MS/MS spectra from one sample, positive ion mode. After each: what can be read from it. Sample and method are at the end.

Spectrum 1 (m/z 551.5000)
# small
95.0855 [C7H11+] 97.1011 [C7H13+] 109.1011 [C8H13+] 111.1168 [C8H15+] 123.1167 [C9H15+] 125.1322 [C9H17+] 137.1323 [C10H17+] 139.1478 151.1480 [C11H19+] 165.1635 [C12H21+] 211.2058 [C14H27O+] 221.2261 [C16H29+] 239.2367 [C16H31O+]
# large
551.5031 [C35H67O4+ precursor]
What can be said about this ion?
Ion formula C35H67O4+; adduct and structure open. Class: Glycerolipids. (p = 1.00). RT = 71.5 min

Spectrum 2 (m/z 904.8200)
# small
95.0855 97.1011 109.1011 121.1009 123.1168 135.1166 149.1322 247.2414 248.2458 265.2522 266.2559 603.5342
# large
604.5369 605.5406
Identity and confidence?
Tentative composition C57H108NO6+. The selected precursor is its M+2 isotope peak. (p = 0.84). RT = 71.4 min

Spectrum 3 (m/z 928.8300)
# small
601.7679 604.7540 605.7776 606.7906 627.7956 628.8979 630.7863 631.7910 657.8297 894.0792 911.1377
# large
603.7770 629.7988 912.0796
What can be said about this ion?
Tentative composition C59H110NO6+. RT = 71.5 min

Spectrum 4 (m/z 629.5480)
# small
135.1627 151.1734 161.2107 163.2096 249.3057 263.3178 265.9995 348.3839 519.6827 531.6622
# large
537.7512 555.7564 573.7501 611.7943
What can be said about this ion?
Ion formula C41H73O4+; adduct and structure open. A better scan would help confirm this. Much of the strong signal is not assigned to this ion. RT = 71.6 min

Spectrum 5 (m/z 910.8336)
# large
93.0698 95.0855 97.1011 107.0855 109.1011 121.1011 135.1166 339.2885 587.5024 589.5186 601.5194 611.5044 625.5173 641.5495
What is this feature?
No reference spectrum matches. No formula scored well. Low-mass fragments fit 135.1166 C10H15+, 121.1011 C9H13+, 109.1011 C8H13+, 107.0855 C8H11+, 97.1011 C7H13+, 95.0855 C7H11+, 93.0698 C7H9+. RT = 70.5 min

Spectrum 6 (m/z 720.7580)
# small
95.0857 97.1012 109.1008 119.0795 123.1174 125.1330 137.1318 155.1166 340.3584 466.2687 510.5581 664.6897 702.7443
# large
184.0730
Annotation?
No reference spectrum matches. No formula scored well. Low-mass fragments fit 109.1008 C8H13+, 95.0857 C7H11+. RT = 70.4 min

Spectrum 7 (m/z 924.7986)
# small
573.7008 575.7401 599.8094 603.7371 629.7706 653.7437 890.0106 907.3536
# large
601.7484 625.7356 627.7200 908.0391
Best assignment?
Tentative composition C59H106NO6+. Much of the strong signal is not assigned to this ion. RT = 70.6 min

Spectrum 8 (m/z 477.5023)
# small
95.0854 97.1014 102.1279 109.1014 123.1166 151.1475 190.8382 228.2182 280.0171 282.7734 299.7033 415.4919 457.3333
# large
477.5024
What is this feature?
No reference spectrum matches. No formula scored well. Low-mass fragments fit 151.1475 C11H19+, 123.1166 C9H15+, 109.1014 C8H13+, 102.1279 C6H16N+, 97.1014 C7H13+, 95.0854 C7H11+. RT = 70.6 min

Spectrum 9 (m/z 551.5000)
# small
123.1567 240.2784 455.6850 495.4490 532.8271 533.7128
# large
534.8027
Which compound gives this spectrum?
Reads as inorganic or metal-containing ion. (p = 0.65). RT = 70.5 min

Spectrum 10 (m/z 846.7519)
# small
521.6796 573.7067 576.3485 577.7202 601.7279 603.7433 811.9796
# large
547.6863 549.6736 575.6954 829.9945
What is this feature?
Ion formula C53H100NO6+; adduct and structure open. A better scan would help confirm this. RT = 70.1 min

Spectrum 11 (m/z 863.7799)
# large
95.0854 [C7H11+] 109.1012 [C8H13+] 121.1012 [C9H13+] 135.1174 [C10H15+] 261.2193 289.2523 [C20H33O+] 339.2901 [C21H39O3+] 413.8946 525.4604 [C31H61N2O4+] 563.4971 [C31H67N2O6+] 565.5129 578.5128 [C36H68NO4+] 590.5005 [C36H66N2O4+•] 603.4970
What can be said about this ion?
Tentative composition C53H103N2O6+. Another ion of the same compound would help confirm this. (p = 0.62). RT = 70.6 min

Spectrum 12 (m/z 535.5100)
# small
109.1011 [C8H13+] 121.1011 [C9H13+] 123.1167 [C9H15+] 125.1323 [C9H17+] 135.1168 [C10H15+] 137.1324 [C10H17+] 163.1475 [C12H19+] 219.2109 [C16H27+] 237.2207 [C16H29O+] 282.3156
# large
95.0856 [C7H11+] 97.1012 [C7H13+] 111.1168 [C8H15+] 535.5139 [C35H67O3+ precursor]
What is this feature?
Tentative composition C35H67O3+. (p = 0.58). RT = 71.3 min

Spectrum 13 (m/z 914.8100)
# small
97.1013 [C7H13+] 109.1013 [C8H13+] 121.1012 [C9H13+] 123.1169 [C9H15+] 135.1169 [C10H15+] 149.1325 [C11H17+] 265.2527 [C18H33O+] 601.5196 [C39H69O4+] 617.5500 [C40H73O4+]
# large
95.0856 [C7H11+] 589.5192 [C38H69O4+] 603.5354 [C39H71O4+] 615.5346 [C40H71O4+] 629.5506 [C41H73O4+]
Which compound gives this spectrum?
Tentative composition C58H108NO6+. RT = 71.2 min

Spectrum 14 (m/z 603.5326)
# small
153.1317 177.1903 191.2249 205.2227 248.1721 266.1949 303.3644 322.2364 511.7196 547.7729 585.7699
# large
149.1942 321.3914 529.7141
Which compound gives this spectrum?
Ion formula C39H71O4+; adduct and structure open. A better scan would help confirm this. RT = 71.5 min

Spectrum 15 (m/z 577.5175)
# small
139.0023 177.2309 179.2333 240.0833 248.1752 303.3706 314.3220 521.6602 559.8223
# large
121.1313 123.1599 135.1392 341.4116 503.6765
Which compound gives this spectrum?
Ion formula C37H69O4+; adduct and structure open. A better scan would help confirm this. RT = 71.3 min

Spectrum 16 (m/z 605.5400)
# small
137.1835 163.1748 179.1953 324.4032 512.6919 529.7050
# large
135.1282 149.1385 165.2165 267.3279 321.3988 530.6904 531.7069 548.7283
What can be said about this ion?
Tentative composition C39H71O4+. The selected precursor is its M+2 isotope peak. RT = 71.6 min

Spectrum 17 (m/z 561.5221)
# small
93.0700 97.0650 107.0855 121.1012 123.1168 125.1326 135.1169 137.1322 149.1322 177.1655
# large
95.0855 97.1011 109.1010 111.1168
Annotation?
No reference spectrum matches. Formula candidates: C37H69O3+ 0.74. If C37H69O3+: peaks explained: 149.1322 C11H17+, 137.1322 C10H17+, 135.1169 C10H15+, 123.1168 C9H15+, 121.1012 C9H13+, 111.1168 C8H15+, 109.1010 C8H13+, 107.0855 C8H11+, 97.1011 C7H13+, 97.0650 C6H9O+, 95.0855 C7H11+, 93.0700 C7H9+. RT = 71.4 min

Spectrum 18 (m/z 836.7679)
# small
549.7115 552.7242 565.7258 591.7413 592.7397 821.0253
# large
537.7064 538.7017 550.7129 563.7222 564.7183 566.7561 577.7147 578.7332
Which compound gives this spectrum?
Ion formula C52H102NO6+; adduct and structure open. A better scan would help confirm this. RT = 71.0 min

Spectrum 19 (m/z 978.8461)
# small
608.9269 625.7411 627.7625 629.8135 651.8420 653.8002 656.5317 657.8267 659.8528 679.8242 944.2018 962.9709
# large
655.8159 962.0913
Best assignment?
Tentative composition C63H112NO6+. RT = 71.7 min

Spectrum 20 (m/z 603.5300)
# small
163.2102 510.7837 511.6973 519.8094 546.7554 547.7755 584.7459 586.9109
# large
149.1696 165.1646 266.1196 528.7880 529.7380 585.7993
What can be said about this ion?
Reads as inorganic or metal-containing ion. (p = 0.65). RT = 70.5 min

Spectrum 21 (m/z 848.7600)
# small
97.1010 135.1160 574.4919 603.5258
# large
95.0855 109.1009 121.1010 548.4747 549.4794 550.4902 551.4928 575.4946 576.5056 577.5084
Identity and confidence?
Tentative composition C53H100NO6+. The selected precursor is its M+2 isotope peak. (p = 0.55). RT = 70.2 min

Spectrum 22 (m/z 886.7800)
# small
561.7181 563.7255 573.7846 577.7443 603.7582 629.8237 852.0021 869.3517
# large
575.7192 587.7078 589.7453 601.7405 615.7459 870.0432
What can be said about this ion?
Tentative composition C56H104NO6+. A better scan would help confirm this. RT = 70.5 min

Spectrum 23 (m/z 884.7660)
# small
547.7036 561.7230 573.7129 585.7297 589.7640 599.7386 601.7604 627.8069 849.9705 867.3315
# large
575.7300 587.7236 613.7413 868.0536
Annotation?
Tentative composition C56H102NO6+. RT = 70.1 min

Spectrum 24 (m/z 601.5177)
# small
93.0698 [C7H9+] 97.1012 [C7H13+] 107.0855 [C8H11+] 121.1011 [C9H13+] 123.1168 [C9H15+] 135.1167 [C10H15+] 137.1323 [C10H17+] 149.1323 [C11H17+] 163.1480 [C12H19+] 263.2368 [C18H31O+] 265.2523 [C18H33O+]
# large
95.0855 [C7H11+] 109.1012 [C8H13+] 601.5182 [C39H69O4+ precursor]
Which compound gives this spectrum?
Ion C39H69O4+, likely [M+H-H2O]+ of C39H70O5; structure open. (p = 0.85). RT = 71.0 min

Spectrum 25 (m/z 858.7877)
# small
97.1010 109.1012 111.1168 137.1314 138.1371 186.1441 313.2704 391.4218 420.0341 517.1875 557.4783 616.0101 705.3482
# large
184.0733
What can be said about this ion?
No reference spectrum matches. No formula scored well. Low-mass fragments fit 111.1168 C8H15+, 109.1012 C8H13+, 97.1010 C7H13+. RT = 71.7 min

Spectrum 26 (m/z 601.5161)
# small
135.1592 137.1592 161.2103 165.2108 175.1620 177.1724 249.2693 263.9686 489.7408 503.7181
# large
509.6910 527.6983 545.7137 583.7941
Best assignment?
Reads as inorganic or metal-containing ion. (p = 0.65). RT = 70.1 min

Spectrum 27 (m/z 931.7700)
# small
95.0854 [C7H11+] 109.1010 [C8H13+] 265.2523 [C18H33O+] 329.2459 339.2890 [C21H39O3+] 603.5349 623.5032 625.5156 627.5351 647.5011 [C41H68NaO4+] 649.5157 651.5326 675.5342 [C43H72NaO4+]
# large
931.7709 [C59H104NaO6+ precursor]
What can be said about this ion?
Ion C59H104NaO6+, likely [M+Na]+ of C59H104O6; structure open. (p = 0.88). RT = 71.3 min

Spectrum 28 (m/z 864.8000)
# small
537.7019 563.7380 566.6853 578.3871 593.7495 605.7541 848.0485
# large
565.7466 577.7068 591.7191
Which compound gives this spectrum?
Tentative composition C54H106NO6+. RT = 71.6 min

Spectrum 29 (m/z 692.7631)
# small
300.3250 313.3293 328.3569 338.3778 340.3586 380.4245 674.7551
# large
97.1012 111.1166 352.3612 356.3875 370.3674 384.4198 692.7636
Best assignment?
Reads as inorganic or metal-containing ion. A better scan would help confirm this. (p = 0.76). RT = 71.7 min

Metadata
Species: Homo sapiens
Mass spectrometer: LTQ Orbitrap Velos
Time: 48 h
Treatment: icMERS-CoV infection
Method: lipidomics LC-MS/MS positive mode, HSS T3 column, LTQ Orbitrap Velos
Material: primary human airway epithelial cells
Title: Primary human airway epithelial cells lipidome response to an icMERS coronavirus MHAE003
